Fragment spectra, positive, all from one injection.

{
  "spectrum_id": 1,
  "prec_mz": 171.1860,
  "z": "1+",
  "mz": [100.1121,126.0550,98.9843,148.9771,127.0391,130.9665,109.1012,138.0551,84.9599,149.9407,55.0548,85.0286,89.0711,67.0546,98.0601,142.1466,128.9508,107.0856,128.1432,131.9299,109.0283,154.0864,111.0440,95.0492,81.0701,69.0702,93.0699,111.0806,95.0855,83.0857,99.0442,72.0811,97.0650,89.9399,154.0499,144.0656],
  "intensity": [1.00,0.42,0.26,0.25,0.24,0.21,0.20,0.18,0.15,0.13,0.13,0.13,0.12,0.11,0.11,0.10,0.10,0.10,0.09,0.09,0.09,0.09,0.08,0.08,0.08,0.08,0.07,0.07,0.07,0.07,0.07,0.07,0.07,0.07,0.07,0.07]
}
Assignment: C10H23N2+; most likely C10H22N2 as [M+H]+. No structure assigned. Some main peaks are unassigned, so the spectrum may be mixed. Elutes at 39 s.

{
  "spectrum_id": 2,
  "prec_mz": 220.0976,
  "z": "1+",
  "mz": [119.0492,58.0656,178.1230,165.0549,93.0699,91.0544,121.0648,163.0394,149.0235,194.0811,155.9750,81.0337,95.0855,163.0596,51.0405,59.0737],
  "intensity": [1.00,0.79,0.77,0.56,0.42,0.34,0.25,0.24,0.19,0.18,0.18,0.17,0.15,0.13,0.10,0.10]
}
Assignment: Best ion formula, uncertain: C12H14NO3+. Possibly formed in the source. Elutes at 202 s.
Peaks:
194.0811 C10H12NO3+ (loss of C2H2)
165.0549 C9H9O3+ (loss of C3H5N)
163.0394 C9H7O3+ (loss of C3H7N)
149.0235 C8H5O3+ (loss of C4H9N)
121.0648 C8H9O+ (loss of C4H5NO2)
119.0492 C8H7O+ (loss of C4H7NO2)
95.0855 C7H11+ (loss of C5H3NO3)
93.0699 C7H9+ (loss of C5H5NO3)
91.0544 C7H7+ (loss of C5H7NO3)
81.0337 C5H5O+ (loss of C7H9NO2)
58.0656 C3H8N+ (loss of C9H6O3)

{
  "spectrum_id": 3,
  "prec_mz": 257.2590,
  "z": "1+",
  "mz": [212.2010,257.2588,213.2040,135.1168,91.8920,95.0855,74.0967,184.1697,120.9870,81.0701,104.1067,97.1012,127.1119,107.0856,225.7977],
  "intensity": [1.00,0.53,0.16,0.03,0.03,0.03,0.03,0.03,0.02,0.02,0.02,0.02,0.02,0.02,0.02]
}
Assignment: [M+H]+ of C15H32N2O, probably N-[3-(dimethylamino)propyl]decanamide, CCCCCCCCCC(=O)NCCCN(C)C. Likely class: Fatty Acyls. Elutes at 213 s.
Peaks:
257.2588 C15H33N2O+ precursor
212.2010 C13H26NO+ (loss of C2H7N)
Candidates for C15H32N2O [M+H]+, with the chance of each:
N-[3-(dimethylamino)propyl]decanamide, CCCCCCCCCC(=O)NCCCN(C)C: 0.78
other: 0.22

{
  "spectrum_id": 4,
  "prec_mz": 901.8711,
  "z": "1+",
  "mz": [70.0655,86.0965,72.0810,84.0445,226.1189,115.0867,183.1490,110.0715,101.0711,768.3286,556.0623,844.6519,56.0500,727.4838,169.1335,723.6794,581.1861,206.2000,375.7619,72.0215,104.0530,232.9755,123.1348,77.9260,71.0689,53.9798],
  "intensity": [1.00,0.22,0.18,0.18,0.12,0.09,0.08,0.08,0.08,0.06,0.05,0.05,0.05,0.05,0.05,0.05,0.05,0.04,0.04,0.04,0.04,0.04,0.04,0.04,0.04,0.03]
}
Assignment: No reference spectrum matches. No confident formula. Low-mass fragments fit 169.1335 C9H17N2O+, 115.0867 C5H11N2O+, 110.0715 C5H8N3+, 101.0711 C4H9N2O+, 86.0965 C5H12N+, 84.0445 C4H6NO+, 72.0810 C4H10N+, 70.0655 C4H8N+. Possible markers: 86.0965 (leucine or isoleucine immonium), 84.0445 (glutamate or glutamine fragment), 70.0655 (proline immonium). Elutes at 239 s.

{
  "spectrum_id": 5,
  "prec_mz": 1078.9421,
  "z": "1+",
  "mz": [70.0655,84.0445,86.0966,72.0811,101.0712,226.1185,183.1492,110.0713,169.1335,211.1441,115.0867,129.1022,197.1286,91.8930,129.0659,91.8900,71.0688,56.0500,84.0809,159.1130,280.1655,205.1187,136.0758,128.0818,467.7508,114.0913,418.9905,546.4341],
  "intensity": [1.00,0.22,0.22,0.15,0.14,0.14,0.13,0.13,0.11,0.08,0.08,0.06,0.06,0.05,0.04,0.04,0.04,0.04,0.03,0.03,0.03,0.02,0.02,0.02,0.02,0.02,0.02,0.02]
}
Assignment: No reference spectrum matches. No confident formula. Low-mass fragments fit 169.1335 C9H17N2O+, 129.1022 C6H13N2O+, 115.0867 C5H11N2O+, 110.0713 C5H8N3+, 101.0712 C4H9N2O+, 86.0966 C5H12N+, 84.0445 C4H6NO+, 72.0811 C4H10N+, 70.0655 C4H8N+. Possible markers: 86.0966 (leucine or isoleucine immonium), 84.0445 (glutamate or glutamine fragment), 70.0655 (proline immonium). Elutes at 247 s.

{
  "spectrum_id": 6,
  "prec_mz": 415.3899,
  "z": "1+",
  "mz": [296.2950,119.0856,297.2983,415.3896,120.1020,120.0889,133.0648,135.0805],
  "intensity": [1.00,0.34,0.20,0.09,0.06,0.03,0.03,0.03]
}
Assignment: Tentatively CCCCCCCCCCCCCCCC(=O)NCCC[N+](C)(C)CC(O)CO or a related isomer (C24H51N2O3, [M]+). Likely class: Fatty Acyls. Elutes at 287 s.
Peaks:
415.3896 C24H51N2O3+ precursor
296.2950 C19H38NO+ (loss of C5H13NO2)
120.1020 C5H14NO2+
119.0856 C9H11+
Candidates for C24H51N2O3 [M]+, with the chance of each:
CCCCCCCCCCCCCCCC(=O)NCCC[N+](C)(C)CC(O)CO: 0.68
other: 0.32

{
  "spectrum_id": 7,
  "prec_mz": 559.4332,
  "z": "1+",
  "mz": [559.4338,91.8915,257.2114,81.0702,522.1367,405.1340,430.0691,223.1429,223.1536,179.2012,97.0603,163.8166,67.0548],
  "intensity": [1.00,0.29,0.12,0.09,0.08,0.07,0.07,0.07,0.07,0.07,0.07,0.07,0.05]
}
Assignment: Ion formula C33H60NaO5+; adduct and structure open. Another ion of the same compound would help confirm this. Elutes at 406 s.

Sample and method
Species: Homo sapiens
MS platform: Q Exactive
This injection: material: human milk
